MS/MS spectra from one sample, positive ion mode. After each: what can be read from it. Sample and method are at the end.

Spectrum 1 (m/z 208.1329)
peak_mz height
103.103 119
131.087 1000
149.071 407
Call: Ion formula probably C12H18NO2+. This scan alone may not settle the call. RT = 8.5 min.
Assigned peaks: 131.087 C10H11+ (loss of C2H7NO2)

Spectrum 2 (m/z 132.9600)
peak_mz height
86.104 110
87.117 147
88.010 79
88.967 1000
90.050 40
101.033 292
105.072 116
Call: Likely inorganic or metal-containing ion. This scan alone may not settle the call. RT = 8.5 min

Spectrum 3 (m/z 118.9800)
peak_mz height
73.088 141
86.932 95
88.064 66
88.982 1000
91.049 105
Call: Likely inorganic or metal-containing ion. This scan alone may not settle the call. RT = 8.5 min

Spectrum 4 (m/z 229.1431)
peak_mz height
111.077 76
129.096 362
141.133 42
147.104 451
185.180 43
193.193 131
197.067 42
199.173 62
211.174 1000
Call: Ion formula probably C12H21O4+. This scan alone may not settle the call. Some main peaks are unassigned, so the spectrum may be mixed. RT = 8.5 min

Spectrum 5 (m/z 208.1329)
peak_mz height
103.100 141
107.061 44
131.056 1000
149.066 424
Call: Ion formula probably C12H18NO2+. This scan alone may not settle the call. Some main peaks are unassigned, so the spectrum may be mixed. RT = 8.5 min

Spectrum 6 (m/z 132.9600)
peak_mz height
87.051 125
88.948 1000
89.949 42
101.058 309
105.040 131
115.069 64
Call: Likely inorganic or metal-containing ion. This scan alone may not settle the call. RT = 8.6 min

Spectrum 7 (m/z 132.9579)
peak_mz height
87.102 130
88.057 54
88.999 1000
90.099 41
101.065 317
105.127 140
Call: Likely inorganic or metal-containing ion. This scan alone may not settle the call. RT = 8.6 min

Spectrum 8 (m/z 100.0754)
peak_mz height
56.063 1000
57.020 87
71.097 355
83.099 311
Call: The ion is C5H10NO+. This scan alone may not settle the call. RT = 8.6 min

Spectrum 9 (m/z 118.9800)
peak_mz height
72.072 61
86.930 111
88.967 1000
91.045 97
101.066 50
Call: Likely inorganic or metal-containing ion. This scan alone may not settle the call. RT = 8.6 min

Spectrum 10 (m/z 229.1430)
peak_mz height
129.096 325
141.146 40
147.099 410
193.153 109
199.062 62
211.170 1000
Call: Ion formula probably C12H21O4+. This scan alone may not settle the call. Some main peaks are unassigned, so the spectrum may be mixed. RT = 8.6 min

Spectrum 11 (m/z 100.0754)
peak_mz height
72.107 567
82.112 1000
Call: Ion formula probably C5H10NO+. This scan alone may not settle the call. Some main peaks are unassigned, so the spectrum may be mixed. RT = 8.6 min

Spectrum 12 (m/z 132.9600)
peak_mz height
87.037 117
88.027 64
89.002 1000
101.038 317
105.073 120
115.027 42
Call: Likely inorganic or metal-containing ion. This scan alone may not settle the call. RT = 8.6 min

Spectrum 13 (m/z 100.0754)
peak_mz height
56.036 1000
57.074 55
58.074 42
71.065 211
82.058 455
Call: Ion formula probably C5H10NO+. This scan alone may not settle the call. Some main peaks are unassigned, so the spectrum may be mixed. RT = 8.6 min

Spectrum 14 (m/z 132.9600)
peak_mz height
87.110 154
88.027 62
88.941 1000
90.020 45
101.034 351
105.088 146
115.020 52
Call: Likely inorganic or metal-containing ion. This scan alone may not settle the call. RT = 8.6 min

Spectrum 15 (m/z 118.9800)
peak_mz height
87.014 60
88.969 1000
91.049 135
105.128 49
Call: Likely inorganic or metal-containing ion. RT = 8.6 min

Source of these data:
Instrument: LTQ Orbitrap Velos (Thermo Scientific)
Run type: pooled QC
Data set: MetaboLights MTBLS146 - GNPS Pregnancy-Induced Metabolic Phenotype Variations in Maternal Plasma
